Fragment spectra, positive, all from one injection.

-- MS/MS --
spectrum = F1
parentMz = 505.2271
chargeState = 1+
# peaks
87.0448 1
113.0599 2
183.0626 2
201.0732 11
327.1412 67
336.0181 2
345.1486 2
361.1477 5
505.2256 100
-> Best ion formula, uncertain: C21H38NaO12+. Another ion of the same compound would help confirm this. (p = 0.68). Retention 4.0 min.

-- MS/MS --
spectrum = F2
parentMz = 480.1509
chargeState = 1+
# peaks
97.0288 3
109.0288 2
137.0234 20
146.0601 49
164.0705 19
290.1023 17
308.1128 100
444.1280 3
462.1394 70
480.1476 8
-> Losses from the precursor: H2O to 462.1394. Ion C22H26NO11+, likely [M+H]+ of C22H25NO11; structure open. (p = 0.76). Retention 4.2 min.

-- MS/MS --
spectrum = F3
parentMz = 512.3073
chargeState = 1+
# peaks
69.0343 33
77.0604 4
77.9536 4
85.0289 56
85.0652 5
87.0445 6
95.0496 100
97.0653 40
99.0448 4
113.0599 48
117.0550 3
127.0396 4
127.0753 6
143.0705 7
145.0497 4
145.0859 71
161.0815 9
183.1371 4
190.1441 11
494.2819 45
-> Ion C23H46NO11+, likely [M+NH4]+ of C23H42O11; structure open. (p = 0.85). Retention 4.0 min.

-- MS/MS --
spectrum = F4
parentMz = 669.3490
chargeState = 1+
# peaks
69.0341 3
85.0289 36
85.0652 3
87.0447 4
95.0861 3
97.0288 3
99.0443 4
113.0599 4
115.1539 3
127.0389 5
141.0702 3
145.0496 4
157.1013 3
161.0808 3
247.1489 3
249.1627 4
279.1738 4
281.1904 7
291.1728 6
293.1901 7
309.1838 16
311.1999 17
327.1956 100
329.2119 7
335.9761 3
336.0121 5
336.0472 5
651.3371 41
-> Losses from the precursor: H2O to 651.3371. Assigned ions: 651.3371 C34H51O12+, 327.1956 C21H27O3+, 311.1999 C21H27O2+, 85.0289 C4H5O2+. Best ion formula, uncertain: C34H53O13+. (p = 0.74). Retention 4.2 min.
Possible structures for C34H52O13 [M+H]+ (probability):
- 10% COC1CC(OC2CCC3(C)C(=CCC4(O)C3C(=O)C3OC(C)C5CCC4(O)C35C)C2)OC(C)C1OC1OC(CO)C(O)C(O)C1O
- 90% not listed

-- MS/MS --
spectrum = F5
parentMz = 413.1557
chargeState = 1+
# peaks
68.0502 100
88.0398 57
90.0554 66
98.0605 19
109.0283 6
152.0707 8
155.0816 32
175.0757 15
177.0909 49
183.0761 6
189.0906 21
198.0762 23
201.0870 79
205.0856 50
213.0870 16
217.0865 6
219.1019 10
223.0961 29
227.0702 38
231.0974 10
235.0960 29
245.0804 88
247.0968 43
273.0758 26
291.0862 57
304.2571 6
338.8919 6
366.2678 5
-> Low-mass fragments fit 155.0816 C7H11N2O2+, 98.0605 C5H8NO+, 90.0554 C3H8NO2+, 88.0398 C3H6NO2+, 68.0502 C4H6N+. Ranked ion formulas (unconfirmed): C18H25N2O9+, score 0.44; C19H29N2O4S2+, score 0.09. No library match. Retention 4.1 min.

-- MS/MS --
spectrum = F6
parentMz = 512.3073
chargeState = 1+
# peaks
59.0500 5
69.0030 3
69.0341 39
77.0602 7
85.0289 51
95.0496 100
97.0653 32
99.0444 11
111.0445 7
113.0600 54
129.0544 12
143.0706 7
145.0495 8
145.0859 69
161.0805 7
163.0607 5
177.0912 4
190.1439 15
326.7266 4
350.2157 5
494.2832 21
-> Fragment formulas: 145.0859 C7H13O3+, 113.0600 C6H9O2+, 97.0653 C6H9O+, 95.0496 C6H7O+, 85.0289 C4H5O2+, 69.0341 C4H5O+. Ion C23H46NO11+, likely [M+NH4]+ of C23H42O11; structure open. (p = 0.86). Retention 4.1 min.

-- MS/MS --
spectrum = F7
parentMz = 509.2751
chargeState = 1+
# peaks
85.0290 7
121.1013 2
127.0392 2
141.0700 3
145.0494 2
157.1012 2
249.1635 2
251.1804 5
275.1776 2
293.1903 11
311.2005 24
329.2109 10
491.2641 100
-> Losses from the precursor: H2O to 491.2641, C6H12O6 to 329.2109. Peaks explained: 491.2641 C27H39O8+, 329.2109 C21H29O3+, 311.2005 C21H27O2+. Best ion formula, uncertain: C27H41O9+. (p = 0.65). Retention 4.0 min.
Possible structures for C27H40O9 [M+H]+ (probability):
- 10% CC(=O)C1CCC2(O)C3C(=O)C=C4CC(OC5OC(CO)C(O)C(O)C5O)CCC4(C)C3CCC12C
- 90% not listed

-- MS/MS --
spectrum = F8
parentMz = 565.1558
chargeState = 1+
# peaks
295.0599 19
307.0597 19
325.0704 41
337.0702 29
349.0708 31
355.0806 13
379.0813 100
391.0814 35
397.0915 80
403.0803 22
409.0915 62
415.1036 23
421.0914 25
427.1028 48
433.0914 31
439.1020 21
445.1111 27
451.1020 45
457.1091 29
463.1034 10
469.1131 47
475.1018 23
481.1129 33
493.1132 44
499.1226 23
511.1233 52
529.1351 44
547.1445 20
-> Losses from the precursor: H2O to 547.1445, 2 H2O to 529.1351, 3 H2O to 511.1233. Main product ions: 529.1351 C26H25O12+, 511.1233 C26H23O11+, 469.1131 C24H21O10+, 451.1020 C24H19O9+, 427.1028 C22H19O9+, 397.0915 C21H17O8+. The ion is C26H29O14+. (p = 1.00). Retention 4.0 min.

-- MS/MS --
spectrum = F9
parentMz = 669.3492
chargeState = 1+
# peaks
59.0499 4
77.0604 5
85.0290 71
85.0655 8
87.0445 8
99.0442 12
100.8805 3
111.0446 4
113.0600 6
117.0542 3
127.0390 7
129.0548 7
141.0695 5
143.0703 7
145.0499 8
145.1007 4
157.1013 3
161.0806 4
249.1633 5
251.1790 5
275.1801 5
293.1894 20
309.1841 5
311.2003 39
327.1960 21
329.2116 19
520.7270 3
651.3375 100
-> Losses from the precursor: H2O to 651.3375. Ion C34H53O13+, likely [M+H]+ of C34H52O13; structure open. Likely class: Steroids and steroid derivatives. (p = 0.89). Retention 4.2 min.

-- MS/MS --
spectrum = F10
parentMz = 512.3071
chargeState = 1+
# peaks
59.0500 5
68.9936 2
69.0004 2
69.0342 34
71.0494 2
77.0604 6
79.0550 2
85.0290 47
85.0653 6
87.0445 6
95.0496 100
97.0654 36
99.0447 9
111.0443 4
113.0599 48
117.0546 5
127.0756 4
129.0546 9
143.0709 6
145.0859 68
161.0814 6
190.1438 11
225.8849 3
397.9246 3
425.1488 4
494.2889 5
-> Fragments: 145.0859 C7H13O3+, 95.0496 C6H7O+. Ion C23H46NO11+, likely [M+NH4]+ of C23H42O11; structure open. (p = 0.86). Retention 4.1 min.

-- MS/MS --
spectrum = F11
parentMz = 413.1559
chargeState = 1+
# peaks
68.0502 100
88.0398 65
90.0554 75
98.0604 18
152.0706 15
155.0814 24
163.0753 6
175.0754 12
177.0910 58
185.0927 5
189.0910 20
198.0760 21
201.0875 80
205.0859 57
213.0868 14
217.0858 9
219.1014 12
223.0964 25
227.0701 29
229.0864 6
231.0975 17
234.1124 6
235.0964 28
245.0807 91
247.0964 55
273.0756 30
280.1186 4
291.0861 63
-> Low-mass fragments fit 98.0604 C5H8NO+, 90.0554 C3H8NO2+, 88.0398 C3H6NO2+, 68.0502 C4H6N+. Ranked ion formulas (unconfirmed): C18H25N2O9+, score 0.47; C19H29N2O4S2+, score 0.12. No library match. Retention 4.1 min.

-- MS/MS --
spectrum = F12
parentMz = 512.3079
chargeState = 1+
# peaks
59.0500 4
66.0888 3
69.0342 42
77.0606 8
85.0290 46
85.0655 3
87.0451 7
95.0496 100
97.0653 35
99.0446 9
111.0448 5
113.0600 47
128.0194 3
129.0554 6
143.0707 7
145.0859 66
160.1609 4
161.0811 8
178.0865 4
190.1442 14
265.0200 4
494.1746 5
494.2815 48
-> Ion C23H46NO11+, likely [M+NH4]+ of C23H42O11; structure open. (p = 0.85). Retention 4.0 min.

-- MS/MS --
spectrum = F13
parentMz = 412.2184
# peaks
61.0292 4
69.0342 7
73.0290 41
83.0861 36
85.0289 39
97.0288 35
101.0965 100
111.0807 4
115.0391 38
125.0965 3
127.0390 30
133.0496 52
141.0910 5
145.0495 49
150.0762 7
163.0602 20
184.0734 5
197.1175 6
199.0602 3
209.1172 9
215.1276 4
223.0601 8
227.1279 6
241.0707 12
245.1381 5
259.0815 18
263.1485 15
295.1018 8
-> Fragment formulas: 145.0495 C6H9O4+, 133.0496 C5H9O4+, 101.0965 C6H13O+, 73.0290 C3H5O2+. [M+NH4]+ of C17H30O10; probably 3-Hexenylvicianoside, CCC=CCCOC1OC(COC2OCC(O)C(O)C2O)C(O)C(O)C1O or a near isomer. (p = 0.71). Retention 4.1 min.
Possible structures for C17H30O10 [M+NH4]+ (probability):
- 38% 3-Hexenylvicianoside, CCC=CCCOC1OC(COC2OCC(O)C(O)C2O)C(O)C(O)C1O
- 9% CCC=CCCOC1OC(COC2OC(CO)C(O)C2O)C(O)C(O)C1O
- 4% CCC=CCCOC1OC(COC2OCC(O)(CO)C2O)C(O)C(O)C1O
- 49% not listed

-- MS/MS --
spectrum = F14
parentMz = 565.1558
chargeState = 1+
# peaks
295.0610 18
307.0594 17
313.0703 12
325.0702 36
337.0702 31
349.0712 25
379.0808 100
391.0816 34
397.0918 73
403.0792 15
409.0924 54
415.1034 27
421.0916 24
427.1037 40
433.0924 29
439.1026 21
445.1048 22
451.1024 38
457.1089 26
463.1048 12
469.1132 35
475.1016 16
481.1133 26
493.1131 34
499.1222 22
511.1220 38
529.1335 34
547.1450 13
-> Losses from the precursor: H2O to 547.1450, 2 H2O to 529.1335. The ion is C26H29O14+. (p = 1.00). Retention 4.1 min.

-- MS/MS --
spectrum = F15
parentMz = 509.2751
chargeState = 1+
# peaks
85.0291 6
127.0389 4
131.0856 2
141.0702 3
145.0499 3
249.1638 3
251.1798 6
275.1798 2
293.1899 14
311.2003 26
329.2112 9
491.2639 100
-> Losses from the precursor: H2O to 491.2639. Fragments: 491.2639 C27H39O8+, 329.2112 C21H29O3+, 311.2003 C21H27O2+, 85.0291 C4H5O2+. Best ion formula, uncertain: C27H41O9+. (p = 0.65). Retention 4.0 min.
Possible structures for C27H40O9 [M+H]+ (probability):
- 10% CC(=O)C1CCC2(O)C3C(=O)C=C4CC(OC5OC(CO)C(O)C(O)C5O)CCC4(C)C3CCC12C
- 90% not listed

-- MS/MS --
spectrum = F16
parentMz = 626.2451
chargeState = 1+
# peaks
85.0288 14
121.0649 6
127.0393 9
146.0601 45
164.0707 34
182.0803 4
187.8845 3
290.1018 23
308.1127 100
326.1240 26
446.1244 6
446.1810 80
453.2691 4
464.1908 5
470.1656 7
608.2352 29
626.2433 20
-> Losses from the precursor: H2O to 608.2352, C6H12O6 to 446.1810. Assigned ions: 608.2352 C29H38NO13+, 446.1810 C23H28NO8+, 326.1240 C15H20NO7+, 308.1127 C15H18NO6+, 164.0707 C9H10NO2+, 146.0601 C9H8NO+. Ion C29H40NO14+, likely [M+H]+ of C29H39NO14; structure open. (p = 0.87). Retention 4.1 min.

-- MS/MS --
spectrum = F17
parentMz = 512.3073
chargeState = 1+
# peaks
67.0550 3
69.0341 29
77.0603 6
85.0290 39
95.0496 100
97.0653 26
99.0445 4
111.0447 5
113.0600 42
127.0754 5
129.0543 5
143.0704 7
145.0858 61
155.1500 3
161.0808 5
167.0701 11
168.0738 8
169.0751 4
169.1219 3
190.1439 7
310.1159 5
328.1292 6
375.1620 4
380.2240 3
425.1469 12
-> Ion C23H46NO11+, likely [M+NH4]+ of C23H42O11; structure open. Likely class: Organooxygen compounds. (p = 0.85). Retention 4.1 min.

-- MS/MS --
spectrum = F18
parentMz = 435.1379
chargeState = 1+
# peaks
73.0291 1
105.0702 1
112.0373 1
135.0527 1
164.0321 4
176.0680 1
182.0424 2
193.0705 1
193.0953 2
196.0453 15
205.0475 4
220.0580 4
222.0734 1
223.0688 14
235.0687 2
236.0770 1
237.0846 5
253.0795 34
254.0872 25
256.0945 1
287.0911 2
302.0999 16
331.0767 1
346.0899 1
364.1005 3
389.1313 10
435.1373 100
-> Losses from the precursor: CH2O2 to 389.1313. Formula: undetermined. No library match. Retention 4.1 min.

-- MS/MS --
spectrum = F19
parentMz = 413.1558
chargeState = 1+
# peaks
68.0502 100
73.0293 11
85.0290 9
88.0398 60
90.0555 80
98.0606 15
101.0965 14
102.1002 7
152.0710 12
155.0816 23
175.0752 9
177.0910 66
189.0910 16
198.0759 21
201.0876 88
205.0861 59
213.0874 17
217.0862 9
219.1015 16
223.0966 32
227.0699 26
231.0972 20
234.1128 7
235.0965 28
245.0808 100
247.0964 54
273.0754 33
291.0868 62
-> Low-mass fragments fit 101.0965 C6H13O+, 98.0606 C5H8NO+, 90.0555 C3H8NO2+, 88.0398 C3H6NO2+, 68.0502 C4H6N+. Ranked ion formulas (unconfirmed): C18H25N2O9+, score 0.47. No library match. Retention 4.1 min.

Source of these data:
Sample origin: Stapelia gigantea
Acquired on: Orbitrap Fusion
Setting: botanical garden, adult live plants
Material: leaf
Dataset: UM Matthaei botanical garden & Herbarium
